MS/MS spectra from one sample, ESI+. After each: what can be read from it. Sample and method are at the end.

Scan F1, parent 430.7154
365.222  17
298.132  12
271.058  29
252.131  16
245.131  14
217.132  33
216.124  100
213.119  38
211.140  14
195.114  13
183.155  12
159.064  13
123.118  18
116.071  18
Low-mass fragments fit 123.118 C9H15+, 116.071 C5H10NO2+. No formula scored well. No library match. Elutes at 3.8 min.

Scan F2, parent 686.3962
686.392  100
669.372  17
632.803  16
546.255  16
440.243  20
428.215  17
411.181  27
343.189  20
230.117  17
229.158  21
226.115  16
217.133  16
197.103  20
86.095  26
Likely formula C33H51N9O7 ([M+H]+, ion C33H52N9O7+). A better scan would help confirm this. Estimated probability 0.81. Elutes at 3.8 min.
Peaks:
- 86.095 = C5H12N+
- 197.103 = C8H13N4O2+
- 217.133 = C13H17N2O+
- 229.158 = C16H21O+
- 230.117 = C14H16NO2+
- 411.181 = C24H27O6+
- 669.372 = C33H49N8O7+
- 686.392 = precursor
Structure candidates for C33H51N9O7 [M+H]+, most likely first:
- 50% CCC(C)C(NC(=O)C1CCCN1C(=O)C(Cc1ccccc1)NC(=O)C1CCCN1C(=O)CNC(=O)C(N)CCCNC(=N)N)C(=O)O
- 3% CC(C)CC(NC(=O)C1CCCN1C(=O)C(Cc1ccccc1)NC(=O)C1CCCN1C(=O)CNC(=O)C(N)CCCNC(=N)N)C(=O)O (in silico)
- 47% not listed

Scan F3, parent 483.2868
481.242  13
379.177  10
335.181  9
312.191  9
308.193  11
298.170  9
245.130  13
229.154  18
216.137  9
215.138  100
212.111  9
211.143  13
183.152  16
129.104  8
No formula scored well. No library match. Elutes at 3.7 min.

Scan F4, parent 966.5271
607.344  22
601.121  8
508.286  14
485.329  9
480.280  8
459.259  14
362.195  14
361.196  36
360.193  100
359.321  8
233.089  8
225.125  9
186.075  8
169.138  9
Tentative composition C46H80NO20+. Estimated probability 0.51. Elutes at 4.4 min.
Peaks:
- 186.075 = C8H12NO4+
- 225.125 = C16H17O+
- 360.193 = C24H26NO2+
- 362.195 = C20H28NO5+
- 459.259 = C23H39O9+
- 480.280 = C22H42NO10+
- 485.329 = C23H49O10+
- 601.121 = C21H29O20+
- 607.344 = C33H51O10+

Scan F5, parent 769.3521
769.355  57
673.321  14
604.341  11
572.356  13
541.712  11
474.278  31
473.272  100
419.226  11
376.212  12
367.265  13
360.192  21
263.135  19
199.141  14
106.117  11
Likely formula C39H50N6O9 ([M+Na]+, ion C39H50N6NaO9+). Another ion of the same compound would help confirm this. Estimated probability 0.74. Elutes at 4.5 min.
Peaks:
- 199.141 = C8H20N2NaO2+
- 769.355 = precursor

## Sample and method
Organism or sample type: Escherichia coli
Mass spectrometer: maXis
Preparation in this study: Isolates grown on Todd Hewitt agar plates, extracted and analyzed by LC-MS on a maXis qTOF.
This injection: medium: Todd Hewitt agar; material: clinical isolate from cystic fibrosis patient
Title: CF Strains Todd Hewitt Agar
Repository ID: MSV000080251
